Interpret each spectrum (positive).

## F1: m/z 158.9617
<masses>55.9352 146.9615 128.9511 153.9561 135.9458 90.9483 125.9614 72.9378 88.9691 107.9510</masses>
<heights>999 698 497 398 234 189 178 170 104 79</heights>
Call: Reads as inorganic or metal-containing ion. Estimated probability 0.80. Eluted at 310 s.

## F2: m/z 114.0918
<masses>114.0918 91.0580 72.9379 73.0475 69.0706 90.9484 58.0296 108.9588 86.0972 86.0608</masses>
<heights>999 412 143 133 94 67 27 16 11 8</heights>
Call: Composition C6H12NO+; not identified further. Eluted at 310 s.

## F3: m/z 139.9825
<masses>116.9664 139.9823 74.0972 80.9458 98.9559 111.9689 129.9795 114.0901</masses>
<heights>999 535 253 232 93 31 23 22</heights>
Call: Reads as inorganic or metal-containing ion. Estimated probability 0.80. Eluted at 311 s.

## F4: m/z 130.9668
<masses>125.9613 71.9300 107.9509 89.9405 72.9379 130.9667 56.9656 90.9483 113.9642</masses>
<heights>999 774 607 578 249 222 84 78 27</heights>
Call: Reads as inorganic or metal-containing ion. Estimated probability 0.80. Eluted at 311 s.

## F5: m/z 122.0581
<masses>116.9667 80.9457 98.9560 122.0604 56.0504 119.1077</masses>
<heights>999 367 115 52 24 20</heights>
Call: Reads as inorganic or metal-containing ion. Estimated probability 0.80. Eluted at 313 s.

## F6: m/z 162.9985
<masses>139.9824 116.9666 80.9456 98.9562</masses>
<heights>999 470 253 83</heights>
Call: Reads as inorganic or metal-containing ion. Estimated probability 0.80. Eluted at 314 s.

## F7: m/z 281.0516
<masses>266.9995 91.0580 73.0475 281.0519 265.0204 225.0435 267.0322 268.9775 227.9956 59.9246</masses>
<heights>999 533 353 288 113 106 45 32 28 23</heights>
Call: Reads as siloxane background ion. Estimated probability 0.95. Eluted at 315 s.

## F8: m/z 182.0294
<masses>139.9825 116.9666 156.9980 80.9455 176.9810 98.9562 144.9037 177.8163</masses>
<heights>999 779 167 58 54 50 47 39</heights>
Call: Reads as inorganic or metal-containing ion. Estimated probability 0.80. Eluted at 315 s.

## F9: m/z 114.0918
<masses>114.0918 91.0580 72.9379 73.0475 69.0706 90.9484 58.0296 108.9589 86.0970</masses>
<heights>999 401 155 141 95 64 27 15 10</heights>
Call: Composition C6H12NO+; not identified further. Eluted at 316 s.

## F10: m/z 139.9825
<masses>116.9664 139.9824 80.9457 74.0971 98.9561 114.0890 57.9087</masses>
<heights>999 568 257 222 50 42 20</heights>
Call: Reads as inorganic or metal-containing ion. Estimated probability 0.80. Eluted at 316 s.

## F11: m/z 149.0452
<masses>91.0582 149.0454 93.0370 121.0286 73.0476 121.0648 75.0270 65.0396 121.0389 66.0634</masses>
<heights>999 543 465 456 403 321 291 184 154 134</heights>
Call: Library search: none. No formula scored well. Eluted at 316 s.

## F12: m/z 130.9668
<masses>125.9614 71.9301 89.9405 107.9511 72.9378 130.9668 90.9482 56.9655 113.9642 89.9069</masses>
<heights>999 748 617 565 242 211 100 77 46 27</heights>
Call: Reads as inorganic or metal-containing ion. Estimated probability 0.80. Eluted at 317 s.

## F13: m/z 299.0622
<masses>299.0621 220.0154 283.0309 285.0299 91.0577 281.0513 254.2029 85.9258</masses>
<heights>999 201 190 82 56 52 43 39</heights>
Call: Reads as metal adduct ion. A better scan would help confirm this. Estimated probability 0.73. Eluted at 317 s.

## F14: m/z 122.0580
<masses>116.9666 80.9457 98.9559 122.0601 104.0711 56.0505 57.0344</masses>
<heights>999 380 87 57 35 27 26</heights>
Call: Reads as inorganic or metal-containing ion. Estimated probability 0.80. Eluted at 318 s.

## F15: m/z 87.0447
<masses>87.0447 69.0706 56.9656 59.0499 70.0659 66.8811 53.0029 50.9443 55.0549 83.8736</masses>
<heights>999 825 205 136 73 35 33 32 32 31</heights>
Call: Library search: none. No formula scored well. Mass differences fit CO to 59.0499. Eluted at 319 s.

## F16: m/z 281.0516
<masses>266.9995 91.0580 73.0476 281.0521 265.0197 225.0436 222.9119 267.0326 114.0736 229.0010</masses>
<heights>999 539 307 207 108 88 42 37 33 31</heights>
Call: Reads as siloxane background ion. Estimated probability 0.95. Eluted at 320 s.

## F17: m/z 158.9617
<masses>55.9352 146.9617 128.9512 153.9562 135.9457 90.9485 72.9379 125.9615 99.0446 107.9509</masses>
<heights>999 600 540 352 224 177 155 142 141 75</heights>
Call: Reads as inorganic or metal-containing ion. Estimated probability 0.80. Eluted at 321 s.

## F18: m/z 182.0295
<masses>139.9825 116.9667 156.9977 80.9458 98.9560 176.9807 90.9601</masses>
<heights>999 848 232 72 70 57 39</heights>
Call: Reads as inorganic or metal-containing ion. Estimated probability 0.80. Eluted at 321 s.

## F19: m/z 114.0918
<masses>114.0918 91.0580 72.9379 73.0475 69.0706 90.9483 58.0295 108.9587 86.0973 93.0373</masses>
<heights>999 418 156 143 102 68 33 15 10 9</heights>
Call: Composition C6H12NO+; not identified further. Eluted at 321 s.

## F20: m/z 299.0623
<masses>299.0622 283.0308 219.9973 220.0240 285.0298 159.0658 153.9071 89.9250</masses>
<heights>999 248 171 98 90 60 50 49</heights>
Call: Reads as metal adduct ion. A better scan would help confirm this. Estimated probability 0.73. Eluted at 322 s.

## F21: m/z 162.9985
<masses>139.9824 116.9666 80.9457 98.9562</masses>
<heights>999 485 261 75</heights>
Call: Reads as inorganic or metal-containing ion. Estimated probability 0.80. Eluted at 324 s.

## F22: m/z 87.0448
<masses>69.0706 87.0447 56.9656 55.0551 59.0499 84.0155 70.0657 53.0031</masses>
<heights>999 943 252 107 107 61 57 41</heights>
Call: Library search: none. No formula scored well. Mass differences fit CO to 59.0499. Eluted at 325 s.

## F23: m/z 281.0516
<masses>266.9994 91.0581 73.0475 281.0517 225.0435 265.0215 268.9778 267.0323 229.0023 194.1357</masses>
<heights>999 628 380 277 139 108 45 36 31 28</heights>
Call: Reads as siloxane background ion. Estimated probability 0.95. Eluted at 325 s.

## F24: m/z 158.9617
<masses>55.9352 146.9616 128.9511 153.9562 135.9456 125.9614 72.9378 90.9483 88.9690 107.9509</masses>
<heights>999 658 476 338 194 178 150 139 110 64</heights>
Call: Reads as inorganic or metal-containing ion. Estimated probability 0.80. Eluted at 326 s.

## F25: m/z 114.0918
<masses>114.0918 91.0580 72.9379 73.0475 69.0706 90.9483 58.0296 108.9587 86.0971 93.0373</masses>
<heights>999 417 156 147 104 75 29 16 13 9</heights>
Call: Composition C6H12NO+; not identified further. Eluted at 327 s.

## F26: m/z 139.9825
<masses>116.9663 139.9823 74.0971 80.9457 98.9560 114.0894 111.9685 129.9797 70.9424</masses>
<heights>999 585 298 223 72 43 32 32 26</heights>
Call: Reads as inorganic or metal-containing ion. Estimated probability 0.80. Eluted at 327 s.

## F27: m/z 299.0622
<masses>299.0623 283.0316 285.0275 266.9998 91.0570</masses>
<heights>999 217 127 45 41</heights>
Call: Ion formula probably C13H16ClN2O2S+. Estimated probability 0.51. Eluted at 328 s.
Peaks:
  m/z 299.0623 C13H16ClN2O2S+ (precursor)
  m/z 283.0316 C12H12ClN2O2S+ (CH4 lost)

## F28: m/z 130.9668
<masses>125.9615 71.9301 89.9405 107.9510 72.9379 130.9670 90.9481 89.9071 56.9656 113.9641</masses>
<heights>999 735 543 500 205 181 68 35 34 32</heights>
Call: Reads as inorganic or metal-containing ion. Estimated probability 0.80. Eluted at 328 s.

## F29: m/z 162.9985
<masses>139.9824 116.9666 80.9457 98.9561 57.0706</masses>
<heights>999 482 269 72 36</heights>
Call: Reads as inorganic or metal-containing ion. Estimated probability 0.80. Eluted at 330 s.

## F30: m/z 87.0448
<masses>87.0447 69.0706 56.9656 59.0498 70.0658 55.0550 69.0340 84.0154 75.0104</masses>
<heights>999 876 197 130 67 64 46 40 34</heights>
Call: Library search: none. No formula scored well. Mass differences fit CO to 59.0498. By mass alone: 69.0340 C4H5O+, 59.0498 C3H7O+. Eluted at 330 s.

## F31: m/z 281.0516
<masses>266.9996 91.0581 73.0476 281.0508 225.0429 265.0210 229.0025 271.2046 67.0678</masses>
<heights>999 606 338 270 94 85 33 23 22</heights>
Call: Reads as siloxane background ion. Estimated probability 0.95. Eluted at 331 s.

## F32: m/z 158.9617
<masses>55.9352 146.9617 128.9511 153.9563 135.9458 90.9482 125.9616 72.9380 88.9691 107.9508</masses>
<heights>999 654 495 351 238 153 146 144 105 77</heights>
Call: Reads as inorganic or metal-containing ion. Estimated probability 0.80. Eluted at 331 s.

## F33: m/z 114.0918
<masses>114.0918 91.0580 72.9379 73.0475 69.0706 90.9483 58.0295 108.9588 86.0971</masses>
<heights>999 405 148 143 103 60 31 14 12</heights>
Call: Composition C6H12NO+; not identified further. Eluted at 332 s.

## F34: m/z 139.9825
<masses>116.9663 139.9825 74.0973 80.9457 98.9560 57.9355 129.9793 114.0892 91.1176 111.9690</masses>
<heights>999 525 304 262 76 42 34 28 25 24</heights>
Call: Reads as inorganic or metal-containing ion. Estimated probability 0.80. Eluted at 332 s.

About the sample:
Acquired on: Q Exactive HF
Run type: medium control
Extract: 80% methanol
Medium: BG11
Treatment: CutA protein flow injection
Dataset: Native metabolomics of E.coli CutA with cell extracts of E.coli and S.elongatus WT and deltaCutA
Keywords: CutA, native metabolomics
